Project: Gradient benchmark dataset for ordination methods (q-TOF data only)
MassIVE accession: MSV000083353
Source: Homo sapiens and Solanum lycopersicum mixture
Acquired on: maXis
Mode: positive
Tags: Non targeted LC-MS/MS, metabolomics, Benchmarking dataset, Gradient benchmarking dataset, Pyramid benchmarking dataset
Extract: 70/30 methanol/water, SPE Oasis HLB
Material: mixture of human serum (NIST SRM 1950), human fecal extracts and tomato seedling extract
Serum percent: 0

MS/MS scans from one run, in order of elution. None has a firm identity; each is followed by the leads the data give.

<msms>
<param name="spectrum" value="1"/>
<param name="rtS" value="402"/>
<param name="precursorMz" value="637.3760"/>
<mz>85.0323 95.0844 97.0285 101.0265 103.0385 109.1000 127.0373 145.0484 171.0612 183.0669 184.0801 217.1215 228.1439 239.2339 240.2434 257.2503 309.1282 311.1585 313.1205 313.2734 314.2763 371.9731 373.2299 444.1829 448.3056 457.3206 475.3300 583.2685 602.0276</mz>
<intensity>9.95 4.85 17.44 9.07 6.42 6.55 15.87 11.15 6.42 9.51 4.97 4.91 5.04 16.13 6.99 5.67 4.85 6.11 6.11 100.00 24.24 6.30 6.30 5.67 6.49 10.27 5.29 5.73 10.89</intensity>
<annotation>"" "C7H11+" "C5H5O2+" "" "C4H7O3+" "C8H13+" "" "C6H9O4+" "" "" "" "C14H17O2+" "" "" "" "" "" "" "C22H17O2+" "C19H37O3+" "" "" "" "" "" "" "" "" ""</annotation>
</msms>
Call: Ion formula C31H57O13+; adduct and structure open. This scan alone may not settle the call. Estimated probability 0.90.

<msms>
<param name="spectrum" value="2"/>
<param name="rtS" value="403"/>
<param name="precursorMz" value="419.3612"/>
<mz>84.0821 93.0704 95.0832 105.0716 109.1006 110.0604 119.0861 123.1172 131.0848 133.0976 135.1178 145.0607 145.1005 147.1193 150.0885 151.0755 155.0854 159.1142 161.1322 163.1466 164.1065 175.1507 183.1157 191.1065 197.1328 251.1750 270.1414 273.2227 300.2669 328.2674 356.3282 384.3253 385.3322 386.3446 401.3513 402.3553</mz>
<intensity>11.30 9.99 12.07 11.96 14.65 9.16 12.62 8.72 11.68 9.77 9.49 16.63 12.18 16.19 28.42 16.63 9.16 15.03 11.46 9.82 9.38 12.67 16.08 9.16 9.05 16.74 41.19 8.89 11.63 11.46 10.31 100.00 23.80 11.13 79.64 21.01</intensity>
<annotation>"" "C7H9+" "" "" "C8H13+" "C6H8NO+" "C9H11+" "C9H15+" "C10H11+" "C5H13N2O2+" "" "" "C11H13+" "" "" "C9H11O2+" "C12H11+" "" "C12H17+" "" "C10H14NO+" "" "C14H15+" "C12H15O2+" "C15H17+" "C14H23N2O2+" "" "" "C21H34N+" "" "" "C26H42NO+ (H2O + NH3 lost)" "C26H43NO+•" "" "C26H45N2O+ (H2O lost)" ""</annotation>
</msms>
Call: Best ion formula, uncertain: C26H47N2O2+. This scan alone may not settle the call. Estimated probability 0.84.

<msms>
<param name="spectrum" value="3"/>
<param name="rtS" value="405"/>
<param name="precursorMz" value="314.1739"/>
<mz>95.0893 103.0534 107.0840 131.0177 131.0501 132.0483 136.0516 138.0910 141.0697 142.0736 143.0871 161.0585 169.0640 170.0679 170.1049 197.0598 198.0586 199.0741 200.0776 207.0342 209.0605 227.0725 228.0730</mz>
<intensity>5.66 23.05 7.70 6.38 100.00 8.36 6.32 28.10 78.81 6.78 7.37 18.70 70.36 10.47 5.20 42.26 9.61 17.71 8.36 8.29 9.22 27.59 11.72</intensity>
<annotation>"" "C8H7+" "" "" "" "" "" "C8H12NO+" "C11H9+" "" "" "C10H9O2+" "C12H9O+" "" "" "C13H9O2+" "" "C13H11O2+" "" "" "" "" ""</annotation>
</msms>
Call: Best ion formula, uncertain: C19H24NO3+. This scan alone may not settle the call. Estimated probability 0.59.
